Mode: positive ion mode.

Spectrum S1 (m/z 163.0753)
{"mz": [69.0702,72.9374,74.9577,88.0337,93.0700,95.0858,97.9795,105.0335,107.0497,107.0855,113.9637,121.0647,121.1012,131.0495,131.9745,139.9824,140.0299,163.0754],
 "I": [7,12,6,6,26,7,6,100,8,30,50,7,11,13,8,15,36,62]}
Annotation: The ion is C10H11O2+. A better scan would help confirm this. Confidence 0.98. Observed at 4.4 min.
Structure candidates for C10H10O2 [M+H]+, most likely first: 0.34 Allyl benzoate, C=CCOC(=O)c1ccccc1 | 0.09 Benzoylacetone, CC(=O)CC(=O)c1ccccc1 | 0.05 cyclopropyl benzoate, O=C(OC1CC1)c1ccccc1 | 0.52 something else
Assigned peaks: 93.0700 = C7H9+ loss of C3H2O2 | 105.0335 = C7H5O+ loss of C3H6O | 107.0497 = C7H7O+ loss of C3H4O | 107.0855 = C8H11+ loss of C2O2 | 121.0647 = C8H9O+ loss of C2H2O | 131.0495 = C9H7O+ loss of CH4O | 163.0754 = C10H11O2+ (precursor)

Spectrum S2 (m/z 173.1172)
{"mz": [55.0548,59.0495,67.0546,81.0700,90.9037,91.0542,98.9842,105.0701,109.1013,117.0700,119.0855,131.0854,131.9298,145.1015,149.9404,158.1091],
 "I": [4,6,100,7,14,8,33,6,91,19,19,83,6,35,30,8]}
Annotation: Ion C9H17O3+, likely [M+H]+ of C9H16O3; structure open. Observed at 5.7 min.

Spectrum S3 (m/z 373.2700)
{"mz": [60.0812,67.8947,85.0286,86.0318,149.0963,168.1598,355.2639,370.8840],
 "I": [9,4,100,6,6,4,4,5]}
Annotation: Ion formula probably C19H37N2O5+. Confidence 0.50. Observed at 6.0 min.
Assigned peaks: 60.0812 = C3H10N+ | 85.0286 = C4H5O2+ | 149.0963 = C10H13O+

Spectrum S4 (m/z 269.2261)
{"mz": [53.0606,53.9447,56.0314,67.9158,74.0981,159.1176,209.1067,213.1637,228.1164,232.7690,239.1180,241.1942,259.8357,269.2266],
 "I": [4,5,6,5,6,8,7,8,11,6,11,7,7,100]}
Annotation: The ion is C20H29+. A better scan would help confirm this. Observed at 7.1 min.

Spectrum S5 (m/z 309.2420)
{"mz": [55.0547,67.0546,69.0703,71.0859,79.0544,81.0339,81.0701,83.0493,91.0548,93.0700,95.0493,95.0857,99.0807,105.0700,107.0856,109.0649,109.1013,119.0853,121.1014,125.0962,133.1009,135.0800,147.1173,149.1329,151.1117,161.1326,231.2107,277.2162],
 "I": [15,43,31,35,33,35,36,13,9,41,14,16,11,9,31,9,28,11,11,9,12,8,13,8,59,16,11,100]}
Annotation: Tentatively the lipid FA 18:3;O methyl ester (C19H32O3, [M+H]+). Confidence 0.62. Observed at 7.5 min.
Assigned peaks: 55.0547 = C4H7+ | 67.0546 = C5H7+ | 69.0703 = C5H9+ | 71.0859 = C5H11+ | 79.0544 = C6H7+ | 81.0339 = C5H5O+ | 81.0701 = C6H9+ | 83.0493 = C5H7O+ | 91.0548 = C7H7+ | 93.0700 = C7H9+ | 95.0493 = C6H7O+ | 95.0857 = C7H11+ | 99.0807 = C6H11O+ | 105.0700 = C8H9+ | 107.0856 = C8H11+ | 109.0649 = C7H9O+ | 109.1013 = C8H13+ | 119.0853 = C9H11+ loss of C10H22O3 | 121.1014 = C9H13+ loss of C10H20O3 | 125.0962 = C8H13O+ loss of C11H20O2 | 133.1009 = C10H13+ loss of C9H20O3 | 135.0800 = C9H11O+ loss of C10H22O2 | 147.1173 = C11H15+ loss of C8H18O3 | 149.1329 = C11H17+ loss of C8H16O3 | 151.1117 = C10H15O+ loss of C9H18O2 | 161.1326 = C12H17+ loss of C7H16O3 | 231.2107 = C17H27+ loss of C2H6O3 | 277.2162 = C18H29O2+ loss of CH4O

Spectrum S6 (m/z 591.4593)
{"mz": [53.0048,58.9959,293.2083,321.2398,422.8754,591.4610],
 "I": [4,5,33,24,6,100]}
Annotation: Ion formula probably C34H64NaO6+. Confidence 0.84. Observed at 8.1 min.
Structure candidates for C34H64O6 [M+Na]+, most likely first: 0.12 4,7-di(nonanoyloxy)heptyl nonanoate, CCCCCCCCC(=O)OCCCC(CCCOC(=O)CCCCCCCC)OC(=O)CCCCCCCC | 0.88 something else
Assigned peaks: 293.2083 = C16H30NaO3+ | 321.2398 = C18H34NaO3+ | 591.4610 = C34H64NaO6+ (precursor)

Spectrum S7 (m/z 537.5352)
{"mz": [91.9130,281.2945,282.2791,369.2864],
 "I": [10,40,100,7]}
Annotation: Ion C34H69N2O2+, likely [M+H]+ of C34H68N2O2; structure open. Confidence 0.73. Observed at 9.6 min.
Structure candidates for C34H68N2O2 [M+H]+, most likely first: 0.36 N-[2-(hexadecanoylamino)ethyl]hexadecanamide, CCCCCCCCCCCCCCCC(=O)NCCNC(=O)CCCCCCCCCCCCCCC | 0.10 2-hexyl-N-[2-(2-hexyldecanoylamino)ethyl]decanamide, CCCCCCCCC(CCCCCC)C(=O)NCCNC(=O)C(CCCCCC)CCCCCCCC | 0.54 something else
Assigned peaks: 281.2945 = C18H37N2+ | 282.2791 = C18H36NO+

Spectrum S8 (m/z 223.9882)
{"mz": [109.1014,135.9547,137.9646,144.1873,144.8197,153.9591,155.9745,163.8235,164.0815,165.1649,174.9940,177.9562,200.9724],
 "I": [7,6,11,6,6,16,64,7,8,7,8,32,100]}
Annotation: Likely inorganic or metal-containing ion. Confidence 0.80. Observed at 11.8 min.

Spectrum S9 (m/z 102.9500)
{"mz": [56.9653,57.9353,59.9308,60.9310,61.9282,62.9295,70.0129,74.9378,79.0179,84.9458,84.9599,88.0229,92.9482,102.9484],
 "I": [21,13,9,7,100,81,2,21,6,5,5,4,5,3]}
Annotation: Likely inorganic or metal-containing ion. Confidence 0.80. Observed at 11.9 min.

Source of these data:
Source: Mus musculus
Mass spectrometer: Q Exactive
Method: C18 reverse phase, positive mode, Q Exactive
Material: feces
Treatment: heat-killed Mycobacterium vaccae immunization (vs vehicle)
Strain: C57BL/6N
Latitude and longitude as deposited: 40.10 N, 107.25 W
Time: day -1
Social defeat: SD
Setting: chronic disruption of rhythms
Data set: ONR Primary - Stool
